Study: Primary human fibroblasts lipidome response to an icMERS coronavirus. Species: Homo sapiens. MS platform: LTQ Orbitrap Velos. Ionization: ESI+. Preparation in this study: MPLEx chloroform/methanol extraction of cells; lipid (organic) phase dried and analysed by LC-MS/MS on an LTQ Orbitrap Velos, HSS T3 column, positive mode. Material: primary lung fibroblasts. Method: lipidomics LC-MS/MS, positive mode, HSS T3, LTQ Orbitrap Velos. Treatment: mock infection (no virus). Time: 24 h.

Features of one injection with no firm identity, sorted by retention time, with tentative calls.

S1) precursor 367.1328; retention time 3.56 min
90.055 86 C3H8NO2+ | 114.037 98 C5H8NS+
128.953 172 | 160.043 999 C6H10NO2S+
161.046 492 | 164.930 155
176.070 62 C10H10NO2+ | 177.074 68
200.039 84 | 217.064 380
218.068 287 C11H10N2O3+• | 220.042 103 C11H10NO2S+
221.047 140 | 235.062 66
312.216 51 | 336.109 394
What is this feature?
[M+H]+ of C17H22N2O5S; best candidate, uncertain: COC(=O)C(NC(=O)Cc1ccccc1)C1NC(C(=O)O)C(C)(C)S1. A better scan would help confirm this. Estimated probability 0.64.
Candidates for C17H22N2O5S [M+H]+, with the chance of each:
  COC(=O)C(NC(=O)Cc1ccccc1)C1NC(C(=O)O)C(C)(C)S1, p=0.64
  something else, p=0.36

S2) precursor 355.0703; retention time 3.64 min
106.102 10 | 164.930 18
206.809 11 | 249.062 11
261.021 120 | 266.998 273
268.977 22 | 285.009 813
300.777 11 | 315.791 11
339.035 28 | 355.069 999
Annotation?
Likely siloxane background ion. Estimated probability 0.95.

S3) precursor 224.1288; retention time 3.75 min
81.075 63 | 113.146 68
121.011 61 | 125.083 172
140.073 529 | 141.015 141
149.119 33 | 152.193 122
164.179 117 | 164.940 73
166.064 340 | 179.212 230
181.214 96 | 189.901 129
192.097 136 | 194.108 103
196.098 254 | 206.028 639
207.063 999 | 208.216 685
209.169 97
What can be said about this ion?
Best ion formula, uncertain: C12H18NO3+. A better scan would help confirm this. Much of the strong signal is not assigned to this ion.

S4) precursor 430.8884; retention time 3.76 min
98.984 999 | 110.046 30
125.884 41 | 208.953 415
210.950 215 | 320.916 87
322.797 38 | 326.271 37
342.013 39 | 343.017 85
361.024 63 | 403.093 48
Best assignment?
Likely inorganic or metal-containing ion. Estimated probability 0.80.

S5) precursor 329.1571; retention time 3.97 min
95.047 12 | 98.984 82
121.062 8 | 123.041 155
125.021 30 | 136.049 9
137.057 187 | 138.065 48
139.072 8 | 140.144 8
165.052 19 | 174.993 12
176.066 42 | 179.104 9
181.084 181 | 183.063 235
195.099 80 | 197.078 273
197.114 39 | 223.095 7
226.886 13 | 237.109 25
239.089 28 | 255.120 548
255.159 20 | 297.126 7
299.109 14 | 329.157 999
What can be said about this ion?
Candidate ion formulas, none certain: C14H26NaO7+ (92% of fragment height).

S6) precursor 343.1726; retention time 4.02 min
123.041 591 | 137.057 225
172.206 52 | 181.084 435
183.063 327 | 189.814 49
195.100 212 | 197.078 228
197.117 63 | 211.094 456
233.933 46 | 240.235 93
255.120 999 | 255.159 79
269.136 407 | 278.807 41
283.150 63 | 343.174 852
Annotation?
Candidate ion formulas, none certain: C15H28NaO7+ (85% of fragment height).

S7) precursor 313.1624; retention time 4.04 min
95.047 9 | 105.855 9
107.081 10 | 123.041 60 C5H8NaO2+
127.163 10 | 137.057 25
138.065 57 | 140.143 41
159.080 11 | 159.866 8
181.084 728 C8H14NaO3+ | 183.063 228 C7H12NaO4+
195.099 98 C9H16NaO3+ | 198.075 9
223.740 10 | 239.125 36 C11H20NaO4+
255.121 87 C11H20NaO5+ | 265.159 10
281.136 16 | 283.116 20
313.161 999 precursor
Identity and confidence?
Likely formula C14H26O6 ([M+Na]+, ion C14H26NaO6+). Estimated probability 0.87.

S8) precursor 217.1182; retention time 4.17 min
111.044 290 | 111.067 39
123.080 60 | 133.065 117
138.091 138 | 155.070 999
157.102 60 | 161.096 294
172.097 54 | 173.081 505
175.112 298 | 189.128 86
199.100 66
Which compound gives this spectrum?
Candidate ion formulas, none certain: C9H17N2O4+ (66% of fragment height). If right, neutral C9H16N2O4, [M+H]+. Assuming C9H17N2O4+: fragment formulas: 173.081 C8H13O4+, 172.097 C8H14NO3+, 155.070 C8H11O3+, 138.091 C8H12NO+, 123.080 C8H11O+, 111.044 C6H7O2+.

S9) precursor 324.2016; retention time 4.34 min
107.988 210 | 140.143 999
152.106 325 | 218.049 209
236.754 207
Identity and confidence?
Low-mass fragments fit 140.143 C9H18N+. Candidate ion formulas, none certain: C14H30NO7+ (53% of fragment height).

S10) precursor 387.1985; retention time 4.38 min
90.909 9 | 95.047 8
123.041 100 C5H8NaO2+ | 125.021 11
137.057 84 C6H10NaO2+ | 138.065 20
139.073 30 C6H12NaO2+ | 152.082 12
181.083 294 C8H14NaO3+ | 183.063 277 C7H12NaO4+
192.020 10 | 195.099 389 C9H16NaO3+
197.078 51 C8H14NaO4+ | 197.115 49 C9H18NaO3+
221.118 9 | 237.111 12
239.125 75 C11H20NaO4+ | 253.141 98 C12H22NaO4+
255.120 320 C11H20NaO5+ | 255.157 104 C12H24NaO4+
293.689 10 | 297.136 11
313.162 352 C14H26NaO6+ | 323.010 11
327.214 57 | 329.157 15
355.173 13 | 387.199 999 precursor
What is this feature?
Likely formula C17H32O8 ([M+Na]+, ion C17H32NaO8+). Estimated probability 0.86.

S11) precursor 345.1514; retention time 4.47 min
123.041 735 C5H8NaO2+ | 125.020 70 C4H6NaO3+
137.057 533 C6H10NaO2+ | 139.073 396 C6H12NaO2+
140.073 40 | 153.088 82 C7H14NaO2+
165.052 80 C7H10NaO3+ | 179.068 113 C8H12NaO3+
181.083 267 C8H14NaO3+ | 183.063 183 C7H12NaO4+
195.099 207 C9H16NaO3+ | 197.078 999 C8H14NaO4+
197.115 240 C9H18NaO3+ | 211.093 70 C9H16NaO4+
213.109 221 C9H18NaO4+ | 237.146 57 C12H22NaO3+
239.127 58 C13H19O4+ | 253.141 93 C12H22NaO4+
255.120 375 C11H20NaO5+ | 271.113 286
271.152 119 C12H24NaO5+ | 271.845 46
313.162 86
What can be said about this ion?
Likely formula C14H26O8 ([M+Na]+, ion C14H26NaO8+). Estimated probability 0.77.

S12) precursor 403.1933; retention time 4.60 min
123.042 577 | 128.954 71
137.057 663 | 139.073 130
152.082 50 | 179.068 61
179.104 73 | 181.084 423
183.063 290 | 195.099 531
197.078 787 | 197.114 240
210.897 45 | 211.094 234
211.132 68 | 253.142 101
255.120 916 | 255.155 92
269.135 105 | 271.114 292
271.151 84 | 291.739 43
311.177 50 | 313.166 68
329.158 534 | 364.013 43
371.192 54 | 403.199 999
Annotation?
Low-mass fragments fit 152.082 C7H10N3O+. Candidate ion formulas, none certain: C17H32NaO9+ (87% of fragment height).

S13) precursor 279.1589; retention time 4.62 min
95.085 82 C7H11+ | 121.101 139 C9H13+
123.079 116 C8H11O+ | 139.074 95
149.023 999 C8H5O3+ | 149.059 208 C9H9O2+
159.079 112 C11H11O+ | 173.817 76
176.908 83 | 188.040 77
201.047 413 | 205.857 91
219.057 173 | 221.115 319
242.218 85 | 279.155 519
Annotation?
Likely formula C16H22O4 ([M+H]+, ion C16H23O4+). Estimated probability 0.86.
Candidates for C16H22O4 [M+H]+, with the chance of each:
  Dibutyl phthalate, CCCCOC(=O)c1ccccc1C(=O)OCCCC, p=0.19
  Octyl hydrogen phthalate, CCCCCCCCOC(=O)c1ccccc1C(=O)O, p=0.04
  Diisobutyl phthalate, CC(C)COC(=O)c1ccccc1C(=O)OCC(C)C, p=0.04
  something else, p=0.73

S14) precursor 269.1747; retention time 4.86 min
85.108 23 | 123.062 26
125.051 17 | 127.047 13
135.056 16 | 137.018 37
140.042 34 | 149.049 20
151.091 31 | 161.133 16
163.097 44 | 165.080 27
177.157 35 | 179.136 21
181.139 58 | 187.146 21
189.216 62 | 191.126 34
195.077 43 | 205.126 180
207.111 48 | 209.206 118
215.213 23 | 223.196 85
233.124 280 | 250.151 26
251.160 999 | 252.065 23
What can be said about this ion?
The ion is C15H25O4+. A better scan would help confirm this. Much of the strong signal is not assigned to this ion.

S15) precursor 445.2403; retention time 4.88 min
122.071 193 | 123.042 129 C5H8NaO2+
128.954 69 | 137.057 164 C6H10NaO2+
139.073 63 C6H12NaO2+ | 169.083 39 C7H14NaO3+
179.104 66 C9H16NaO2+ | 181.084 399 C8H14NaO3+
183.063 90 C7H12NaO4+ | 195.099 625 C9H16NaO3+
197.081 48 C10H13O4+ | 197.113 71
202.958 37 | 235.129 47
239.125 261 C11H20NaO4+ | 253.141 687 C12H22NaO4+
255.119 108 C11H20NaO5+ | 255.156 69 C12H24NaO4+
297.166 175 C14H26NaO5+ | 311.182 296 C15H28NaO5+
313.161 211 C14H26NaO6+ | 313.199 84 C15H30NaO5+
341.015 90 | 359.028 126
371.205 493 | 379.810 31
385.256 100 | 445.238 999 precursor
What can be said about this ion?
Best ion formula, uncertain: C20H38NaO9+. Estimated probability 0.69.
